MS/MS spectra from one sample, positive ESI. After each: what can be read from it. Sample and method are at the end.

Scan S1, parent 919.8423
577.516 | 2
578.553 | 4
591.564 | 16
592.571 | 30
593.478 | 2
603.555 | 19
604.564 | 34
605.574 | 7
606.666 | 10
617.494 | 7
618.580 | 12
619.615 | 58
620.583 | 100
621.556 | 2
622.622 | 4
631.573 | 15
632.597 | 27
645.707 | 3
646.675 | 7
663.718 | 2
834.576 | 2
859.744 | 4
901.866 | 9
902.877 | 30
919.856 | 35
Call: Best ion formula, uncertain: C57H111N2O6+. Another ion of the same compound would help confirm this. It comes off at 1740 s.
Peak formulas, by exact mass: 603.555: C36H75O6+ | 604.564: C39H74NO3+ | 618.580: C40H76NO3+ | 619.615: C40H79N2O2+ | 632.597: C41H78NO3+

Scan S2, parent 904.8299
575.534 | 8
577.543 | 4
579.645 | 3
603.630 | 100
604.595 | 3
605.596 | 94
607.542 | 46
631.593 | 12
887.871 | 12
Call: Best ion formula, uncertain: C57H110NO6+. A better scan would help confirm this. It comes off at 1741 s.

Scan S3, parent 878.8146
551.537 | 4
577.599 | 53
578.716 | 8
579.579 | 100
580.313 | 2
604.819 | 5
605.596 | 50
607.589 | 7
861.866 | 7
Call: Ion formula C55H108NO6+; adduct and structure open. A better scan would help confirm this. It comes off at 1746 s.

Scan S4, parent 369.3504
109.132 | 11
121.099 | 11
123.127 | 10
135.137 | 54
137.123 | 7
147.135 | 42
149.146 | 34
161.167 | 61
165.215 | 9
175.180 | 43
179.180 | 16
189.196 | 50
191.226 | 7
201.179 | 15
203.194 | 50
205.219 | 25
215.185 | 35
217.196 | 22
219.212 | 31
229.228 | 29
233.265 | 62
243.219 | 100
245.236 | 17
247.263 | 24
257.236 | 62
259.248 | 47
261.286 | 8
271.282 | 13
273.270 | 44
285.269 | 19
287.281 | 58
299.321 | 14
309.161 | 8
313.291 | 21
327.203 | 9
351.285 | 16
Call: Best ion formula, uncertain: C27H45+. A better scan would help confirm this. Much of the strong signal is not assigned to this ion. It comes off at 1749 s.

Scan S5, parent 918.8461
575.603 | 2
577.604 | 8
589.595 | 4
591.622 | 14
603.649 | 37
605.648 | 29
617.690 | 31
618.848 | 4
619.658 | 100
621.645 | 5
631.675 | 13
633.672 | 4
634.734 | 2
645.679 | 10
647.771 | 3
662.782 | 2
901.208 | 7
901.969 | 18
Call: Best ion formula, uncertain: C58H112NO6+. A better scan would help confirm this. It comes off at 1751 s.
Peak formulas, by exact mass: 631.675: C44H87O+

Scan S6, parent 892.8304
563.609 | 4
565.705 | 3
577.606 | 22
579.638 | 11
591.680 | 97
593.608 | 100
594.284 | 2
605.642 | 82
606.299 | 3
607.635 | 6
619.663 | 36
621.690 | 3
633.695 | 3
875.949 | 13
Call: Best ion formula, uncertain: C56H110NO6+. A better scan would help confirm this. It comes off at 1754 s.
Peak formulas, by exact mass: 591.680: C42H87+ | 607.635: C41H83O2+

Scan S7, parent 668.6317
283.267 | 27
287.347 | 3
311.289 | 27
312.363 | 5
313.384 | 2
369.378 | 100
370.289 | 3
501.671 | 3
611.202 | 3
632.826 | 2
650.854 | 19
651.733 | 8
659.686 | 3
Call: Ion formula C45H82NO2+; adduct and structure open. A better scan would help confirm this. Much of the strong signal is not assigned to this ion. It comes off at 1759 s.

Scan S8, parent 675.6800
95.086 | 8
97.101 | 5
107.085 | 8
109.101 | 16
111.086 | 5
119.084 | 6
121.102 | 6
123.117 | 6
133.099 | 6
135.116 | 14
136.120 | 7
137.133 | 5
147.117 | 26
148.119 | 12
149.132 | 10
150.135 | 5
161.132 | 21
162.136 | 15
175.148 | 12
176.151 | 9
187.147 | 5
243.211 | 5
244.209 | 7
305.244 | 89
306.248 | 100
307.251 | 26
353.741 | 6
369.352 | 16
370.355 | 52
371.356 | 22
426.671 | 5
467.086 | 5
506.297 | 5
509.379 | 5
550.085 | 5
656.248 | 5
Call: By mass alone: 161.132 C12H17+, 149.132 C11H17+, 147.117 C11H15+, 135.116 C10H15+, 123.117 C9H15+, 121.102 C9H13+, 109.101 C8H13+, 107.085 C8H11+, 95.086 C7H11+. No confident formula. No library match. It comes off at 1760 s.

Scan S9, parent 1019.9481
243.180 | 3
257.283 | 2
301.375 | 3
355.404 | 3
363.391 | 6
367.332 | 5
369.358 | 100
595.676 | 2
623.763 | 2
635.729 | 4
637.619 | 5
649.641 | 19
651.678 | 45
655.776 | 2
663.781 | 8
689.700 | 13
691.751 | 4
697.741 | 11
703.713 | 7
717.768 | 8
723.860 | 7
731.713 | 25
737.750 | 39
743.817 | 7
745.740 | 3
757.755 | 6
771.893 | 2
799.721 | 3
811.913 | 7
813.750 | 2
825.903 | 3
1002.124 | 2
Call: Best ion formula, uncertain: C72H123O2+. A better scan would help confirm this. It comes off at 1762 s.

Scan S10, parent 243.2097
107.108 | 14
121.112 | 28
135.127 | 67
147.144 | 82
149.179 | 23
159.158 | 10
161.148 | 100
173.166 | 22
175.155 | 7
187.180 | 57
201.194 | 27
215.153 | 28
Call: Ion formula C18H27+; adduct and structure open. A better scan would help confirm this. Much of the strong signal is not assigned to this ion. It comes off at 1762 s.

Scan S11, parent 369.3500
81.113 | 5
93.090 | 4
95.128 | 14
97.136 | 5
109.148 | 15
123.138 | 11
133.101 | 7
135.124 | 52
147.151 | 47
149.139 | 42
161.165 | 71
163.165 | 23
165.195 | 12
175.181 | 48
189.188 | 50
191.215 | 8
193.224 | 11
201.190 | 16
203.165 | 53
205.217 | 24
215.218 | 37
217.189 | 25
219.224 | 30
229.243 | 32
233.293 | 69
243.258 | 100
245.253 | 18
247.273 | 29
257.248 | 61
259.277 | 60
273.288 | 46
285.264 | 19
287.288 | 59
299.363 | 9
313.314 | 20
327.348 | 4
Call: Best ion formula, uncertain: C27H45+. A better scan would help confirm this. Much of the strong signal is not assigned to this ion. It comes off at 1768 s.

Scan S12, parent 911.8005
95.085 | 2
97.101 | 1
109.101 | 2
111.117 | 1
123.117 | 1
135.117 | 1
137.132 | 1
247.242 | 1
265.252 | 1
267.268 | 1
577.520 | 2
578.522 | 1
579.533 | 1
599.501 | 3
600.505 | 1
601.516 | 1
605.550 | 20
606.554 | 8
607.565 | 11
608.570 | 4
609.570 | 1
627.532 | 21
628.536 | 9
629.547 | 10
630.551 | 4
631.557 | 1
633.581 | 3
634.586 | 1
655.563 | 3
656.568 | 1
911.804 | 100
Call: C57H108NaO6+; most likely C57H108O6 as [M+Na]+. No structure assigned. Class: Glycerolipids. It comes off at 1771 s.
Peak formulas, by exact mass: 95.085: C7H11+ | 97.101: C7H13+ | 109.101: C8H13+ | 123.117: C9H15+ | 265.252: C18H33O+ | 267.268: C18H35O+ | 577.520: C37H69O4+ | 599.501: C37H68NaO4+ | 605.550: C39H73O4+ | 627.532: C39H72NaO4+ | 633.581: C41H77O4+ | 655.563: C41H76NaO4+ | 911.804: precursor

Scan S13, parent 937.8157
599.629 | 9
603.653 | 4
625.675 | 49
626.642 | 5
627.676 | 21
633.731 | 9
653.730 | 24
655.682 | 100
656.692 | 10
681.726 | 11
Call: Ion formula C59H110NaO6+; adduct and structure open. A better scan would help confirm this. It comes off at 1772 s.

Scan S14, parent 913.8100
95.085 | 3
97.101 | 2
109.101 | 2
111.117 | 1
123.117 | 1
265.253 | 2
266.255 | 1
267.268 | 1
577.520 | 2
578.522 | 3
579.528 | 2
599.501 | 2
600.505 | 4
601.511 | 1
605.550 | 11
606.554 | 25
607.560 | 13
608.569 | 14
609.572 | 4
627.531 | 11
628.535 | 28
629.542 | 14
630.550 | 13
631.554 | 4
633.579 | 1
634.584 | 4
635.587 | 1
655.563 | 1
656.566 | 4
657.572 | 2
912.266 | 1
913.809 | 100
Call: Best ion formula, uncertain: C57H108NaO6+. What was isolated is the M+2 isotope of that ion. It comes off at 1773 s.

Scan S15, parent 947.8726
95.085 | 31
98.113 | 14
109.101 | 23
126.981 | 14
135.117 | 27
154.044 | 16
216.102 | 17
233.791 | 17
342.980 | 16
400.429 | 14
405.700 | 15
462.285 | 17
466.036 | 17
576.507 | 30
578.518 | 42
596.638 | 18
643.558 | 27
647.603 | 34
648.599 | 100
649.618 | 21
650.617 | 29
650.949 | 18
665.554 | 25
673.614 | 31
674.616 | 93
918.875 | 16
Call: Best ion formula, uncertain: C59H115N2O6+. A better scan would help confirm this. It comes off at 1777 s.

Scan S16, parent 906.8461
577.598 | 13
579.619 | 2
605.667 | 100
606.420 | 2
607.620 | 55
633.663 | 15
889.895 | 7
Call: Best ion formula, uncertain: C57H112NO6+. A better scan would help confirm this. It comes off at 1779 s.

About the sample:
Acquired on: LTQ Velos ETD
Run type: pooled QC
Method: LC-MS/MS lipidomics, positive mode
Study: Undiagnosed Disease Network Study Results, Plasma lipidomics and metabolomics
